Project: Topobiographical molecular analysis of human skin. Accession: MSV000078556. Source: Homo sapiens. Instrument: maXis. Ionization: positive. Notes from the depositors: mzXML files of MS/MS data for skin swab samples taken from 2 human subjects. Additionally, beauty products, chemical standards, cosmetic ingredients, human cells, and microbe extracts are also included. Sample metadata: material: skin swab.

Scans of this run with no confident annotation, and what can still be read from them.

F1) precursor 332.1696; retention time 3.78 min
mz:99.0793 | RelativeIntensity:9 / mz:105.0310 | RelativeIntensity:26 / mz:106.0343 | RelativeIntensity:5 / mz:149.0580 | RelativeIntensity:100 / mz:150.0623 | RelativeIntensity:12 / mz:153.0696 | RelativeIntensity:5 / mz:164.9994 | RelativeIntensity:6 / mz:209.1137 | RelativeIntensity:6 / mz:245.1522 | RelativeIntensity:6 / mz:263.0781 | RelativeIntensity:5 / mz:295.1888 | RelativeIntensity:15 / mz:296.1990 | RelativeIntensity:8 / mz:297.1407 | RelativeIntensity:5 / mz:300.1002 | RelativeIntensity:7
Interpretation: Best ion formula, uncertain: C15H26NO7+. This spectrum alone may not be enough to confirm it.
Fragment ions: 209.1137 C12H17O3+; 153.0696 C12H9+; 149.0580 C9H9O2+; 105.0310 C7H5O+; 99.0793 C6H11O+

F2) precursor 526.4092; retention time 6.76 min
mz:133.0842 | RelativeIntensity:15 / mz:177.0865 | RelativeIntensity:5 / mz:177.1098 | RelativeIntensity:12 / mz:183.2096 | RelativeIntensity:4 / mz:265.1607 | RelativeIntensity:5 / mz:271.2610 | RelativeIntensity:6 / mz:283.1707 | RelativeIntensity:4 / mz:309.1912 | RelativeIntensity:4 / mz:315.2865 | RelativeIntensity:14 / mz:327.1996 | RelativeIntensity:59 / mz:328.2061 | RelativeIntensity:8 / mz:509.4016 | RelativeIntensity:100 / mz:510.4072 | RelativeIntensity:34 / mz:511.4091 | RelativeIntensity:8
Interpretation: Best ion formula, uncertain: C30H56NO6+. This ion alone may not settle the call.
Fragment ions: 328.2061 C17H30NO5+; 315.2865 C19H39O3+; 271.2610 C17H35O2+; 265.1607 C12H25O6+; 183.2096 C13H27+

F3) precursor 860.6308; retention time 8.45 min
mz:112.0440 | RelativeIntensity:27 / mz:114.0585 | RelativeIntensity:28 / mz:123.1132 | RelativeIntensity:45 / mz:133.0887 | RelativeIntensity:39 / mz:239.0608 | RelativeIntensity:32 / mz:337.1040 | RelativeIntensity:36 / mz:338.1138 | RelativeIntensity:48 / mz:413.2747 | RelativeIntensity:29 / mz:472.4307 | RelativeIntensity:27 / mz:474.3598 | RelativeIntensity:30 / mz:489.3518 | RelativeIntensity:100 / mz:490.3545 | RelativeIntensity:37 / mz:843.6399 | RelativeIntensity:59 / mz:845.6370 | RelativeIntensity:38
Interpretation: Best ion formula, uncertain: C43H90NO15+. This spectrum alone may not be enough to confirm it.

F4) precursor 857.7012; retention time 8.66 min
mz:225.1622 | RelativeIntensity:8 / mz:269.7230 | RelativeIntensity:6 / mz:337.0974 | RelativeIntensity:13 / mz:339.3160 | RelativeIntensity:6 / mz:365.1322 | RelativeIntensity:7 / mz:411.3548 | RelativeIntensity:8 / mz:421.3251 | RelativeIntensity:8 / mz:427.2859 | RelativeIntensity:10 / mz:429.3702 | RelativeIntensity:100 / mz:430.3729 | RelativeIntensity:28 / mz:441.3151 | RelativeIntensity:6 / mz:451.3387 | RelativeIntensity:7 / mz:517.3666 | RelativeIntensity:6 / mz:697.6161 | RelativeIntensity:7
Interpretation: Best ion formula, uncertain: C57H93O5+.
Fragment ions: 517.3666 C35H49O3+; 441.3151 C32H41O+; 429.3702 C29H49O2+; 427.2859 C27H39O4+; 421.3251 C26H45O4+; 225.1622 C17H21+

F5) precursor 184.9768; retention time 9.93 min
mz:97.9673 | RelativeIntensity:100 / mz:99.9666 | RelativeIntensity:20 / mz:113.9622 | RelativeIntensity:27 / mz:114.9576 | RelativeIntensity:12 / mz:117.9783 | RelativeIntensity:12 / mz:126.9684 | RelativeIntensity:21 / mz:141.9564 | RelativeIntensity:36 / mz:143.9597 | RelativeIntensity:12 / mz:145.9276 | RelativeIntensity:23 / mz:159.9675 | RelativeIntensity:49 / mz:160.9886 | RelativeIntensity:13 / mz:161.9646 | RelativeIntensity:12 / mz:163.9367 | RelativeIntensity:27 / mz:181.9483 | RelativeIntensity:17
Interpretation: Reads as inorganic or metal-containing ion.
